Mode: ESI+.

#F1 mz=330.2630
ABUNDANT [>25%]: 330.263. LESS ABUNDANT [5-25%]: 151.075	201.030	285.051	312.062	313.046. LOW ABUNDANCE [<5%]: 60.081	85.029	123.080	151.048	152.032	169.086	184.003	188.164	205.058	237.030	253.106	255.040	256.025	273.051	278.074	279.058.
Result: Fragments with one fitting formula: 123.080 C8H11O+, 85.029 C4H5O2+. Often a marker: 85.029 (the acylcarnitine marker); isomers are possible. No formula scored well. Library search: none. The spectrum may be mixed. Elutes at 10.8 min. CE 30.

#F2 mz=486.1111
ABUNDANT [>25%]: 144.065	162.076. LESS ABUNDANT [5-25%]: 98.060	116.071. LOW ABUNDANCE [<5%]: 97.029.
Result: Ranked ion formulas (unconfirmed): C26H20N3O5S+ (score 0.59, explains 100%). If right, neutral C26H19N3O5S, [M+H]+. If C26H20N3O5S+: fragment formulas: 144.065 C6H10NO3+, 98.060 C5H8NO+. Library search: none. Elutes at 11.1 min. CE 30.

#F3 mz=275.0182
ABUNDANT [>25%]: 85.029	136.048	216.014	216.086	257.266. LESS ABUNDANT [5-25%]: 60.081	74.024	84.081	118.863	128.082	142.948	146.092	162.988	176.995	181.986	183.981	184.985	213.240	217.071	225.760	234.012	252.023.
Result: Fragments with one fitting formula: 85.029 C4H5O2+, 74.024 C2H4NO2+. Often a marker: 85.029 (the acylcarnitine marker); isomers are possible. No formula scored well. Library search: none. The spectrum may be mixed. Elutes at 11.6 min. CE 30.

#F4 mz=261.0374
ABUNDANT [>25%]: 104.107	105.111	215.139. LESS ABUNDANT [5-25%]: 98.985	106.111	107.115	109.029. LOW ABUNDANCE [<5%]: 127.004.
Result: Fragments with one fitting formula: 109.029 C6H5O2+. No formula scored well. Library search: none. The spectrum may be mixed. Elutes at 11.7 min. CE 30.

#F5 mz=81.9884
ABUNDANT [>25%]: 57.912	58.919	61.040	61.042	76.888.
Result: Likely inorganic or metal-containing ion. Confidence 0.65. Elutes at 12.0 min. CE 30.

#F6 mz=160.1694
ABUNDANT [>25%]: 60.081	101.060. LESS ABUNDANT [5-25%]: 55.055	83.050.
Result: Best ion formula, uncertain: C9H22NO+. The spectrum may be mixed. Elutes at 12.6 min. CE 30.

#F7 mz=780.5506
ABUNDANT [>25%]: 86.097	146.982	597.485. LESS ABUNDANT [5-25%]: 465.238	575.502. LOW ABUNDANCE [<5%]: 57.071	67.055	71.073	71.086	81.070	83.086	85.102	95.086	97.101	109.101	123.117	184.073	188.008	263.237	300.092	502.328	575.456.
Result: Ion C42H80NNaO8P+, likely [M+Na]+ of C42H80NO8P; structure open. Likely class: Glycerophospholipids. Confidence 0.82. Elutes at 12.7 min. CE 30.
Assigned peaks: 465.238: C23H39NaO6P+; 146.982: C2H5NaO4P+; 95.086: C7H11+; 86.097: C5H12N+

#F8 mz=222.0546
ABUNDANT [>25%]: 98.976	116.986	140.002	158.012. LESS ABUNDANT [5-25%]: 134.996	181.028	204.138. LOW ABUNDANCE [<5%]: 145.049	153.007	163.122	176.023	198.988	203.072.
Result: Probably not a sample metabolite as such: calcium adduct ion, CaC8H12N3O2+. Confidence 0.70. Elutes at 13.7 min. CE 30.

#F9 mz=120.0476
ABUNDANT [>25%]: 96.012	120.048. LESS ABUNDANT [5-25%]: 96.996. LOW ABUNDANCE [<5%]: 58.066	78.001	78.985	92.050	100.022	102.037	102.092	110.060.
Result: Mass differences fit H2O to 102.037. No formula scored well. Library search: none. Elutes at 15.2 min. CE 30.

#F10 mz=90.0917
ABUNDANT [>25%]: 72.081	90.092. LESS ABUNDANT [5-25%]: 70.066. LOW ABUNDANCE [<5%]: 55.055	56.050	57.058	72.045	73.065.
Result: Ion C4H12NO+, likely [M+H]+ of C4H11NO; structure open. Confidence 0.82. Elutes at 18.5 min. CE 30.
Assigned peaks: 90.092: C4H12NO+ precursor; 72.081: C4H10N+
Ranked candidates for C4H11NO [M+H]+: 0.48 Dimethylethanolamine, CN(C)CCO; 0.04 2-(ethylamino)ethanol, CCNCCO; 0.48 other

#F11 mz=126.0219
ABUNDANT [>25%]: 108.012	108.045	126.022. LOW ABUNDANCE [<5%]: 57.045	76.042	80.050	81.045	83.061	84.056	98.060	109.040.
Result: [M+H]+ of C2H7NO3S; best candidate, uncertain: Taurine, NCCS(=O)(=O)O. Likely class: Organic sulfonic acids and derivatives. Confidence 0.59. Elutes at 19.2 min. CE 30.
Assigned peaks: 126.022: C2H8NO3S+ precursor; 108.012: C2H6NO2S+
Ranked candidates for C2H7NO3S [M+H]+: 0.59 Taurine, NCCS(=O)(=O)O; 0.41 other

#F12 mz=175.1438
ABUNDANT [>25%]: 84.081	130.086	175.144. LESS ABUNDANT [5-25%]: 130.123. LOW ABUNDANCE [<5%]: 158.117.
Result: Ion C8H19N2O2+, likely [M+H]+ of C8H18N2O2; structure open. Likely class: Carboxylic acids and derivatives. Confidence 0.81. Elutes at 20.0 min. CE 30.
Assigned peaks: 175.144: C8H19N2O2+ precursor; 130.123: C7H16NO+; 130.086: C6H12NO2+; 84.081: C5H10N+
Ranked candidates for C8H18N2O2 [M+H]+: 0.38 N6,N6-Dimethyllysine, CN(C)CCCCC(N)C(=O)O; 0.05 2-amino-6-(ethylamino)hexanoic acid, CCNCCCCC(N)C(=O)O; 0.57 other

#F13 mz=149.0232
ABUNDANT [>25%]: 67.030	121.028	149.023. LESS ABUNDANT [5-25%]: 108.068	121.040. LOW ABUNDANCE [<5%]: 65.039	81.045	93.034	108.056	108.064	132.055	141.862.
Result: Best ion formula, uncertain: C8H5O3+. The spectrum may be mixed. Elutes at 24.0 min. CE 30.

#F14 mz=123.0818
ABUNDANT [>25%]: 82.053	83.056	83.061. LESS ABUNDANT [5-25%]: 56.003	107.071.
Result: No formula scored well. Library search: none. Elutes at 24.1 min. CE 30.

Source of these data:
Organism: Mus musculus
Mass spectrometer: Thermo Q Exactive HF-X Orbitrap
Extract: acetonitrile/methanol/water 4/4/2
Treatment: fasting 18 h
Genotype: hepatic Pptc7 knockout
Material: Liver
Method: HILIC positive mode
Dataset: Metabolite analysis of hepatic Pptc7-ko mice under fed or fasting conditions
